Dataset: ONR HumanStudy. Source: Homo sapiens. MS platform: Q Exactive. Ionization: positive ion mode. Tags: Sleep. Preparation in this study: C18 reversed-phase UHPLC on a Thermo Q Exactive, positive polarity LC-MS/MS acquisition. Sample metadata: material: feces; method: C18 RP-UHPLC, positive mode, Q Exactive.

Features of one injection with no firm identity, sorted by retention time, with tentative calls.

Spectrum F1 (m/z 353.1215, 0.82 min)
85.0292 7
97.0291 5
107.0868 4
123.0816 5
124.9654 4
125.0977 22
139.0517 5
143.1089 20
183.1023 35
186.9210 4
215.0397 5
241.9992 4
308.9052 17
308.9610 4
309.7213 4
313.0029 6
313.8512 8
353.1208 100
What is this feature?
Ion formula probably C15H22NaO8+. Another ion of the same compound would help confirm this.

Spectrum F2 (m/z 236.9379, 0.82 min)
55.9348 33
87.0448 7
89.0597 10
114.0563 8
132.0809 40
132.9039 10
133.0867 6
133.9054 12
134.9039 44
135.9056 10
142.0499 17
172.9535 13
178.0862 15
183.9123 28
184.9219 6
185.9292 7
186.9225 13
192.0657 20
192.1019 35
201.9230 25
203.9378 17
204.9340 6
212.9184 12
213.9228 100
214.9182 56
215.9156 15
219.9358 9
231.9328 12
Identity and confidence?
Probably not a sample metabolite as such: iron adduct ion, FeC4H7NO5S+. This scan alone may not settle the call.

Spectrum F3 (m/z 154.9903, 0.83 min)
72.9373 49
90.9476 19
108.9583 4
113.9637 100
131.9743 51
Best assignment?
Reads as inorganic or metal-containing ion.

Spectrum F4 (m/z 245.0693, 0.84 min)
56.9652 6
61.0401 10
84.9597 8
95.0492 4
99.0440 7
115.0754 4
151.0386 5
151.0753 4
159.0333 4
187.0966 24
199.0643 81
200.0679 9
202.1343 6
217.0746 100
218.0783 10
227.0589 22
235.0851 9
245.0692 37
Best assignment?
Reads as metal adduct ion.

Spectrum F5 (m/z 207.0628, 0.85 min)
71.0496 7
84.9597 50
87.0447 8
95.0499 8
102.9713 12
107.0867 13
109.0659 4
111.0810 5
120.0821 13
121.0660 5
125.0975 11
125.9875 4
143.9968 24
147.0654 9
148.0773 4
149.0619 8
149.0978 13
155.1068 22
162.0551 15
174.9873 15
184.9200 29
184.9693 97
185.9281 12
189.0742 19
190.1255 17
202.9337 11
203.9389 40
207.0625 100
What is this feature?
By mass alone: 107.0867 C8H11+, 95.0499 C6H7O+, 87.0447 C4H7O2+.

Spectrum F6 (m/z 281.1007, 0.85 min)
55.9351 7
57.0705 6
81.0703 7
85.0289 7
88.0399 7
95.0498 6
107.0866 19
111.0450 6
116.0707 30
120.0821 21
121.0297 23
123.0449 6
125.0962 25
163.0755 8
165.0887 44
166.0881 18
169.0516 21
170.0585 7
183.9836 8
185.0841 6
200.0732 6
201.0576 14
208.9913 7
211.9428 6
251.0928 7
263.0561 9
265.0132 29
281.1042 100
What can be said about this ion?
By mass alone: 123.0449 C7H7O2+, 120.0821 C8H10N+, 116.0707 C5H10NO2+, 111.0450 C6H7O2+, 107.0866 C8H11+, 88.0399 C3H6NO2+, 85.0289 C4H5O2+, 81.0703 C6H9+, 57.0705 C4H9+.

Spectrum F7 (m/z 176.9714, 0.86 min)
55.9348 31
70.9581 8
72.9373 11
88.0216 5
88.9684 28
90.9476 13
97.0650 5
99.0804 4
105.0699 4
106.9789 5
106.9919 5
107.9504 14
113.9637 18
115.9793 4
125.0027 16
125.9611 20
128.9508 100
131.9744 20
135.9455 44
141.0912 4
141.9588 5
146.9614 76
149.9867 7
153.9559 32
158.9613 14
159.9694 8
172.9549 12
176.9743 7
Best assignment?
Reads as inorganic or metal-containing ion.

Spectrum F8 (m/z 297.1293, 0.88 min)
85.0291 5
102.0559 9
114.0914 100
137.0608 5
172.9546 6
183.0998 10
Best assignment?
Ion formula probably C11H17N6O4+. This scan alone may not settle the call.
Candidates, with the chance of each: CNOCC1OC(n2cnc3c(N)ncnc32)C(O)C1O as [M+H]+, p=0.07 | decoyinine, C=C1OC(CO)(n2cnc3c(N)ncnc32)C(O)C1O as [M+NH4]+, p=0.04 | something else, p=0.89
Peaks: 85.0291 = C4H5O2+ | 102.0559 = C4H8NO2+ | 114.0914 = C6H12NO+ | 183.0998 = C6H11N6O+

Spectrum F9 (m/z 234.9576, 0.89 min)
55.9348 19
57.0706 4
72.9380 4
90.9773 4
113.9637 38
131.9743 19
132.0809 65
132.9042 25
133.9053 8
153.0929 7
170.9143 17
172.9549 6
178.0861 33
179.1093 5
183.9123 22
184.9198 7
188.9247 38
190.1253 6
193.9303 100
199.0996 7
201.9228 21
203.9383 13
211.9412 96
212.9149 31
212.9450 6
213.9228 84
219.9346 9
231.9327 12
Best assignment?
Reads as inorganic or metal-containing ion.

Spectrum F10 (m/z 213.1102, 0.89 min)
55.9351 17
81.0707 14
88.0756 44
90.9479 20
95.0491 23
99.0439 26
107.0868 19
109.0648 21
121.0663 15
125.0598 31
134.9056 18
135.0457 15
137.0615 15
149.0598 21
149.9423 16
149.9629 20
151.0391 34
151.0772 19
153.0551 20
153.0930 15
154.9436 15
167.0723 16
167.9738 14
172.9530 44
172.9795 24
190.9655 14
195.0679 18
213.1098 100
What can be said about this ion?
By mass alone: 88.0756 C4H10NO+.

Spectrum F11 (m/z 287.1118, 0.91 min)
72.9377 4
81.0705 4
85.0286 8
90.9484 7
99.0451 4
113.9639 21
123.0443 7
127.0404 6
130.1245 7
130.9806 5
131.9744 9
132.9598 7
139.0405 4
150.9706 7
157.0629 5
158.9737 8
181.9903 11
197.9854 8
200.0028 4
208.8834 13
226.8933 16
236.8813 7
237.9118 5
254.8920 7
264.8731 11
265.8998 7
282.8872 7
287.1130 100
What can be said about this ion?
By mass alone: 99.0451 C5H7O2+, 85.0286 C4H5O2+, 81.0705 C6H9+.

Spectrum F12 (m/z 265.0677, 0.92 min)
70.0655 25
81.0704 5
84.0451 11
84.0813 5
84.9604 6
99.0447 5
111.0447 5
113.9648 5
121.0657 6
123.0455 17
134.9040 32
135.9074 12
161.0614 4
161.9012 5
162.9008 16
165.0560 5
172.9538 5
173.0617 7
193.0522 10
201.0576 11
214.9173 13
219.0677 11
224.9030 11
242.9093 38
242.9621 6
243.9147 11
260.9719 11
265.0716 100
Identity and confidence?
By mass alone: 121.0657 C8H9O+, 99.0447 C5H7O2+, 81.0704 C6H9+.

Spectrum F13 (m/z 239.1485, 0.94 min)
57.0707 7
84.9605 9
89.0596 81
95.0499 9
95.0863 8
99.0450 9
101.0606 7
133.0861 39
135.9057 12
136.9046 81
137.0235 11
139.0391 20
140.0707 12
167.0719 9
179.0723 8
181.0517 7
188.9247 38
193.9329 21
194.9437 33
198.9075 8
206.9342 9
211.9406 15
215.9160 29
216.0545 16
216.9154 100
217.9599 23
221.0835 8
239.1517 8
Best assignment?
Ion formula C10H23O6+; adduct and structure open. This scan alone may not settle the call. Some main peaks are unassigned, so the spectrum may be mixed.

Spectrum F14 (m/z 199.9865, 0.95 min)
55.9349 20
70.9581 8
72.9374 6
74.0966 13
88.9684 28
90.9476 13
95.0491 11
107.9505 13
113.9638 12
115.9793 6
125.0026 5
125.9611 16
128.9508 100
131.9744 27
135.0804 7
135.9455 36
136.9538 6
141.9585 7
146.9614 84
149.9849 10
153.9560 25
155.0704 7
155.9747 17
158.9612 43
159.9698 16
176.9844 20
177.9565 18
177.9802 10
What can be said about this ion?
Reads as inorganic or metal-containing ion.

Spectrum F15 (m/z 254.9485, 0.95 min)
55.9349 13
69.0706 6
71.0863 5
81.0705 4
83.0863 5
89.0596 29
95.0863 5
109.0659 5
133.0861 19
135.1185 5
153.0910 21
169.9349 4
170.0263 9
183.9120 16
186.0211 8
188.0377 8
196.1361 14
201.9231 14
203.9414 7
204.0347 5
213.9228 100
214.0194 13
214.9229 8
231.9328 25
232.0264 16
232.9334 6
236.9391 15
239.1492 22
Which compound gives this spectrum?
Reads as inorganic or metal-containing ion. This scan alone may not settle the call.

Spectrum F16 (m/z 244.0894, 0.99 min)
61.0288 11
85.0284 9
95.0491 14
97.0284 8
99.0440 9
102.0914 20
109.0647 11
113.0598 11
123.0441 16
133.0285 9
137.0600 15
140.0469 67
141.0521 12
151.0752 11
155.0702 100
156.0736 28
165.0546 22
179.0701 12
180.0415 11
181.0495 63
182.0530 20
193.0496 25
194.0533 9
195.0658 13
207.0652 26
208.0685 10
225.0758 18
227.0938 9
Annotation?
By mass alone: 85.0284 C4H5O2+, 61.0288 C2H5O2+.

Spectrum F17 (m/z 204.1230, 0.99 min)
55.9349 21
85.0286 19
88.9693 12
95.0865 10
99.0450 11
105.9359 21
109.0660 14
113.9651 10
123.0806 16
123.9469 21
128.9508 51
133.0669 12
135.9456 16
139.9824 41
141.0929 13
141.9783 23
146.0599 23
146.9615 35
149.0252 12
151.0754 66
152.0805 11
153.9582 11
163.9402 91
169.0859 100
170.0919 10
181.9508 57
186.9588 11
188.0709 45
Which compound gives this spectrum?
Ion C9H18NO4+, likely [M+NH4]+ of C9H14O4; structure open. Some main peaks are unassigned, so the spectrum may be mixed.

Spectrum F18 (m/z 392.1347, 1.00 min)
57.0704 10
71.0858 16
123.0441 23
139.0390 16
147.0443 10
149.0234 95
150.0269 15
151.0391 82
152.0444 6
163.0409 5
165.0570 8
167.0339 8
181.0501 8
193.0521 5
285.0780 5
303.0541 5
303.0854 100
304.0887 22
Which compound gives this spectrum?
Ion C19H22NO8+, likely [M+NH4]+ of C19H18O8; structure open.
Peaks: 57.0704 = C4H9+ | 71.0858 = C5H11+ | 123.0441 = C7H7O2+ | 139.0390 = C7H7O3+ | 147.0443 = C9H7O2+ | 149.0234 = C8H5O3+ | 151.0391 = C8H7O3+ | 167.0339 = C8H7O4+ | 181.0501 = C9H9O4+ | 285.0780 = C16H13O5+ | 303.0854 = C16H15O6+ loss of C3H7NO2

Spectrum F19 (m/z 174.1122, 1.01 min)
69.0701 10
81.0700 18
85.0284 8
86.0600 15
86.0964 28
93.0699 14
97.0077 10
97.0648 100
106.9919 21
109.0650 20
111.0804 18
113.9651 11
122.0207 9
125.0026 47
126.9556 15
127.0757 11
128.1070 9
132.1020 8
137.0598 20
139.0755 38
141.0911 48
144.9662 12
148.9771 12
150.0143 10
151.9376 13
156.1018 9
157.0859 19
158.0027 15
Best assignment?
Ion C8H16NO3+, likely [M+H]+ of C8H15NO3; structure open.
Peaks: 69.0701 = C5H9+ | 81.0700 = C6H9+ loss of C2H7NO3 | 85.0284 = C4H5O2+ loss of C4H11NO | 86.0600 = C4H8NO+ loss of C4H8O2 | 86.0964 = C5H12N+ loss of C3H4O3 | 93.0699 = C7H9+ loss of CH7NO3 | 97.0648 = C6H9O+ loss of C2H7NO2 | 109.0650 = C7H9O+ loss of CH7NO2 | 111.0804 = C7H11O+ loss of CH5NO2 | 127.0757 = C7H11O2+ loss of CH5NO | 128.1070 = C7H14NO+ loss of CH2O2 | 132.1020 = C6H14NO2+ loss of C2H2O | 139.0755 = C8H11O2+ loss of H2O + NH3 | 156.1018 = C8H14NO2+ loss of H2O | 157.0859 = C8H13O3+ loss of NH3
